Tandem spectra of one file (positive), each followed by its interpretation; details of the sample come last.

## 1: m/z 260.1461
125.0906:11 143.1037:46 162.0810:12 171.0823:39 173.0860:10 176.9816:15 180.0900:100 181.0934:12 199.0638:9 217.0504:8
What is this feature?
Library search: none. No formula scored well. It comes off at 92 s.

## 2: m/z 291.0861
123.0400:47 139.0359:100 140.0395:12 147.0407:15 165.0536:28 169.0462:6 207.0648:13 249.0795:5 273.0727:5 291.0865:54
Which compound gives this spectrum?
The ion is C15H15O6+. This scan alone may not settle the call. Much of the strong signal is not assigned to this ion. It comes off at 126 s.

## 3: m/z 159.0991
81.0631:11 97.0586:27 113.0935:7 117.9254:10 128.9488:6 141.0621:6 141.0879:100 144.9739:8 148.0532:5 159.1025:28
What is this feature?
Best ion formula, uncertain: C6H16NaO3+. This ion alone may not settle the call. It comes off at 105 s.
Annotated peaks: 141.0879 = C6H14NaO2+ (H2O lost)

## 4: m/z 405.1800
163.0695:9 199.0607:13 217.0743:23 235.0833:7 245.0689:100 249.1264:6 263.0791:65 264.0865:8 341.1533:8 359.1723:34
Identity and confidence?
Best ion formula, uncertain: C24H25N2O4+. This scan alone may not settle the call. It comes off at 91 s.
Annotated peaks: 163.0695 = C5H11N2O4+; 217.0743 = C15H9N2+ (C9H16O4 lost); 245.0689 = C16H9N2O+ (C8H16O3 lost); 249.1264 = C18H17O+ (C6H8N2O3 lost); 263.0791 = C16H11N2O2+ (C8H14O2 lost); 359.1723 = C23H23N2O2+ (CH2O2 lost)

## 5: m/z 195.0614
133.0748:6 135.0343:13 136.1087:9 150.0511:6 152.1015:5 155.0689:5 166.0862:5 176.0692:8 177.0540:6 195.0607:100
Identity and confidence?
Best ion formula, uncertain: C8H12NaO4+. This scan alone may not settle the call. It comes off at 114 s.

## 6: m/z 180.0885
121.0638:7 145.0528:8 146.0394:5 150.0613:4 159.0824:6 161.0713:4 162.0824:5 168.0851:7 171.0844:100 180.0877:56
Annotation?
The ion is C6H14NO5+. Possibly formed in the source. Much of the strong signal is not assigned to this ion. It comes off at 89 s.

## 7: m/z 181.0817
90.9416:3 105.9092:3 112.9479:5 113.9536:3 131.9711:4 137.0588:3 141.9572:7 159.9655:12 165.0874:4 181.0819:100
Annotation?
Likely inorganic or metal-containing ion. This scan alone may not settle the call. It comes off at 104 s.

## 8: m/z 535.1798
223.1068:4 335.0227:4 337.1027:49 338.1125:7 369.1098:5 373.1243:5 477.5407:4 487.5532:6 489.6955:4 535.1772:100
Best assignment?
Best ion formula, uncertain: C25H26F3N4O6+. This scan alone may not settle the call. It comes off at 121 s.

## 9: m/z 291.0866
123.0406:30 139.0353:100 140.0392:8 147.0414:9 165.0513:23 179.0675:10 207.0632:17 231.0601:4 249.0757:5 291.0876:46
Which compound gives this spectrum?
The ion is C15H15O6+. This scan alone may not settle the call. Much of the strong signal is not assigned to this ion. It comes off at 127 s.

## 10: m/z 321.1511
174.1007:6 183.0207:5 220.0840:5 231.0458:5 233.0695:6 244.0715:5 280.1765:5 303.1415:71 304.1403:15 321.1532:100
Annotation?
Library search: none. No formula scored well. Neutral losses: H2O to 303.1415. It comes off at 124 s.

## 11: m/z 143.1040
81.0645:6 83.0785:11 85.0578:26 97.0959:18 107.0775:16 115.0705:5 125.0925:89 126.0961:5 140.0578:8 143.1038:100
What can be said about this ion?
Best ion formula, uncertain: C6H16NaO2+. This ion alone may not settle the call. It comes off at 87 s.
Annotated peaks: 125.0925 = C6H14NaO+ (H2O lost); 143.1038 = precursor

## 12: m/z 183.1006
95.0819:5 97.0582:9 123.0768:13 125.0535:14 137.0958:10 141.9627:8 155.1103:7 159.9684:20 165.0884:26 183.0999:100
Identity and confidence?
The ion is C10H15O3+. This scan alone may not settle the call. It comes off at 124 s.

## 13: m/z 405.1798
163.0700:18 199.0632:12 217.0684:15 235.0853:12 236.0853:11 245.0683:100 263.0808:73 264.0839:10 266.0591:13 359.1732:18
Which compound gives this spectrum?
Best ion formula, uncertain: C24H25N2O4+. This scan alone may not settle the call. It comes off at 89 s.
Annotated peaks: 163.0700 = C5H11N2O4+; 235.0853 = C15H11N2O+ (C9H14O3 lost); 245.0683 = C16H9N2O+ (C8H16O3 lost); 263.0808 = C16H11N2O2+ (C8H14O2 lost); 359.1732 = C23H23N2O2+ (CH2O2 lost)

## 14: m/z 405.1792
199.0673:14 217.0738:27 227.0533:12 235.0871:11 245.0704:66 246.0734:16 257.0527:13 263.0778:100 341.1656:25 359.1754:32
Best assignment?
Best ion formula, uncertain: C24H25N2O4+. This scan alone may not settle the call. It comes off at 90 s.
Annotated peaks: 217.0738 = C15H9N2+ (C9H16O4 lost); 235.0871 = C15H11N2O+ (C9H14O3 lost); 245.0704 = C16H9N2O+ (C8H16O3 lost); 257.0527 = C13H9N2O4+ (C11H16 lost); 263.0778 = C16H11N2O2+ (C8H14O2 lost); 341.1656 = C23H21N2O+ (CH2O2 + H2O lost); 359.1754 = C23H23N2O2+ (CH2O2 lost)

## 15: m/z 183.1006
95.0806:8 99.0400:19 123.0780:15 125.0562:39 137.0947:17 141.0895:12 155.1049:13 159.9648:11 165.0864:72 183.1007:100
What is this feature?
Best ion formula, uncertain: C10H15O3+. It comes off at 125 s.

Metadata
Organism: Homo sapiens
Acquired on: maXis
Material: skin
Clinical group: healthy
Title: DrugMetabolism
